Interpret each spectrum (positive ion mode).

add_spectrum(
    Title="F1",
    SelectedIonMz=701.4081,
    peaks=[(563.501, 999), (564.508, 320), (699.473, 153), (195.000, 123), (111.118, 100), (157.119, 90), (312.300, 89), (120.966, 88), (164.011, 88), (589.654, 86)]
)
Low-mass fragments fit 111.118 C8H15+. Observed at 9.1 min.

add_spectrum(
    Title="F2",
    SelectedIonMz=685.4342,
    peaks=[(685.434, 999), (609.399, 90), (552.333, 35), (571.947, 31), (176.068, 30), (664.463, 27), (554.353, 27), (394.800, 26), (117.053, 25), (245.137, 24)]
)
The ion is C42H63NaO4P+. This ion alone may not settle the call. Observed at 8.2 min.

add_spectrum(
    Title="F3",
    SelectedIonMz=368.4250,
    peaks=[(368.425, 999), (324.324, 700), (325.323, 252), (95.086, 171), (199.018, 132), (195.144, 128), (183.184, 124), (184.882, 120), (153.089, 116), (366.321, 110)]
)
Ion formula probably C25H54N+. A better scan would help confirm this. Some main peaks are unassigned, so the spectrum may be mixed. Observed at 8.8 min.

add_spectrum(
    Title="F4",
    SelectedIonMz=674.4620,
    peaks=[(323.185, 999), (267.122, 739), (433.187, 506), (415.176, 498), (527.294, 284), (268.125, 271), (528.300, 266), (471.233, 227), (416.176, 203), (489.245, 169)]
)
Likely CC(C)(C)c1cc(CCC(=O)OCC(CO)(CO)COC(=O)CCc2cc(C(C)(C)C)c(O)c(C(C)(C)C)c2)cc(C(C)(C)C)c1O (C39H60O8, [M+NH4]+). Likely class: Benzene and substituted derivatives. A better scan would help confirm this. Observed at 8.6 min.
Possible structures for C39H60O8 [M+NH4]+ (probability): CC(C)(C)c1cc(CCC(=O)OCC(CO)(CO)COC(=O)CCc2cc(C(C)(C)C)c(O)c(C(C)(C)C)c2)cc(C(C)(C)C)c1O 72%; other 28%
Fragment ions: 489.245: C27H37O8+ loss of C12H27N; 433.187: C23H29O8+; 323.185: C18H27O5+; 267.122: C14H19O5+

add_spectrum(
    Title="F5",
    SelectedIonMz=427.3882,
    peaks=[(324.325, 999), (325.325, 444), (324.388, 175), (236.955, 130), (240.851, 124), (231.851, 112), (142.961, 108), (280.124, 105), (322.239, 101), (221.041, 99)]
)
The ion is C25H51N2O3+. A better scan would help confirm this. Some main peaks are unassigned, so the spectrum may be mixed. Observed at 7.4 min.

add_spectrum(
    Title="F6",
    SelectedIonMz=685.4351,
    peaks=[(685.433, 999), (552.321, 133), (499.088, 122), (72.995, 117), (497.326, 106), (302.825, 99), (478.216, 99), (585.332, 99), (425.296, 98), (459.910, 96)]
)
The ion is C42H63NaO4P+. This ion alone may not settle the call. Observed at 7.8 min.

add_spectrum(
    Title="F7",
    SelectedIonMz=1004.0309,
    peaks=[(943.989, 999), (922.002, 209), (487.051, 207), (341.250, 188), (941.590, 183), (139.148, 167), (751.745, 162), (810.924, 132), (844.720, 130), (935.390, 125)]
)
Low-mass fragments fit 139.148 C10H19+. Observed at 1.6 min.

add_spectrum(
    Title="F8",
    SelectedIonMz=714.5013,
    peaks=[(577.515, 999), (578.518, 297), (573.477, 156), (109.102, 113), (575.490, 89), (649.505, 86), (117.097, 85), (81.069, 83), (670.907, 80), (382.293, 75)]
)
Mass differences fit C2H8NO4P to 573.477. Low-mass fragments fit 109.102 C8H13+. Observed at 9.3 min.

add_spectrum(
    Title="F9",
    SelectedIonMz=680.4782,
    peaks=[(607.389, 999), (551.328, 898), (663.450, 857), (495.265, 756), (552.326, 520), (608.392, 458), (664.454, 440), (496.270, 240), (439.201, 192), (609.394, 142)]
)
Ion formula probably C42H67NO4P+. Likely class: Organic phosphoric acids and derivatives. Observed at 9.2 min.
Fragment ions: 663.450: C42H64O4P+ loss of NH3; 607.389: C38H56O4P+ loss of C4H11N; 552.326: C33H47NO4P+ loss of C9H20; 551.328: C34H48O4P+ loss of C8H19N; 495.265: C30H40O4P+ loss of C12H27N; 439.201: C26H32O4P+

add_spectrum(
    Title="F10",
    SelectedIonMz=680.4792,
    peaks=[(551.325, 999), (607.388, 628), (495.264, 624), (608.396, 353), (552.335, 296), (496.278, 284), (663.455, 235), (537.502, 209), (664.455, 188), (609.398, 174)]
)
Tentatively Tris(2,4-di-tert-butylphenyl)phosphate, CC(C)(C)c1ccc(OP(=O)(Oc2ccc(C(C)(C)C)cc2C(C)(C)C)Oc2ccc(C(C)(C)C)cc2C(C)(C)C)c(C(C)(C)C)c1 (C42H63O4P, [M+NH4]+). Observed at 8.1 min.
Possible structures for C42H63O4P [M+NH4]+ (probability): Tris(2,4-di-tert-butylphenyl)phosphate, CC(C)(C)c1ccc(OP(=O)(Oc2ccc(C(C)(C)C)cc2C(C)(C)C)Oc2ccc(C(C)(C)C)cc2C(C)(C)C)c(C(C)(C)C)c1 52%; other 48%
Fragment ions: 663.455: C42H64O4P+ loss of NH3; 607.388: C38H56O4P+ loss of C4H11N; 551.325: C34H48O4P+ loss of C8H19N; 537.502: C38H65O+ loss of C4H2NO3P; 495.264: C30H40O4P+ loss of C12H27N

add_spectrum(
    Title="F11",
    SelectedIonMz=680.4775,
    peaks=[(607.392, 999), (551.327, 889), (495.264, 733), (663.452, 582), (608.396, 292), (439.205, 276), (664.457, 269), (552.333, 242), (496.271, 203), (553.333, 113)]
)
Likely Tris(2,4-di-tert-butylphenyl)phosphate, CC(C)(C)c1ccc(OP(=O)(Oc2ccc(C(C)(C)C)cc2C(C)(C)C)Oc2ccc(C(C)(C)C)cc2C(C)(C)C)c(C(C)(C)C)c1 or a close isomer (C42H63O4P, [M+NH4]+). Likely class: Organic phosphoric acids and derivatives. Observed at 8.6 min.
Possible structures for C42H63O4P [M+NH4]+ (probability): Tris(2,4-di-tert-butylphenyl)phosphate, CC(C)(C)c1ccc(OP(=O)(Oc2ccc(C(C)(C)C)cc2C(C)(C)C)Oc2ccc(C(C)(C)C)cc2C(C)(C)C)c(C(C)(C)C)c1 36%; other 64%
Fragment ions: 663.452: C42H64O4P+ loss of NH3; 607.392: C38H56O4P+ loss of C4H11N; 551.327: C34H48O4P+ loss of C8H19N; 495.264: C30H40O4P+ loss of C12H27N; 439.205: C26H32O4P+

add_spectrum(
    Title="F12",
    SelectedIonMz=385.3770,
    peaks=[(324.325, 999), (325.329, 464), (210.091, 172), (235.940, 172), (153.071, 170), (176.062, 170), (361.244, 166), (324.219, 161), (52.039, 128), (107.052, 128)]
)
The ion is C23H49N2O2+. A better scan would help confirm this. Observed at 7.7 min.

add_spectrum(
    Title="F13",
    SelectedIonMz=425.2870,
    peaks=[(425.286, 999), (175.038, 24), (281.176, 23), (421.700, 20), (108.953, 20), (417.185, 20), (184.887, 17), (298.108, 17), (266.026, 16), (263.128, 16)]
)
Ion formula probably C22H42NaO6+. This ion alone may not settle the call. Observed at 8.6 min.

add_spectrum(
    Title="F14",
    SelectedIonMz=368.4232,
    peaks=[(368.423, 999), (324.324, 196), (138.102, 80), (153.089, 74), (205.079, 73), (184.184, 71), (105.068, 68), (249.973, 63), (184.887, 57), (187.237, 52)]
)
Ion formula probably C25H54N+. A better scan would help confirm this. Observed at 9.3 min.

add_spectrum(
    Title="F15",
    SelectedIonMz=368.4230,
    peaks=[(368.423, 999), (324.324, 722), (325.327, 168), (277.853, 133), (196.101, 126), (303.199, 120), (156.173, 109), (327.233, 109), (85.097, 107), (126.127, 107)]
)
Ion formula probably C25H54N+. A better scan would help confirm this. Some main peaks are unassigned, so the spectrum may be mixed. Observed at 8.3 min.

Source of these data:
MS platform: maXis
Run details: run type: blank
Study: CF Strains Todd Hewitt Agar
Keywords: Cystic fibrosis, bacterial isolates
Repository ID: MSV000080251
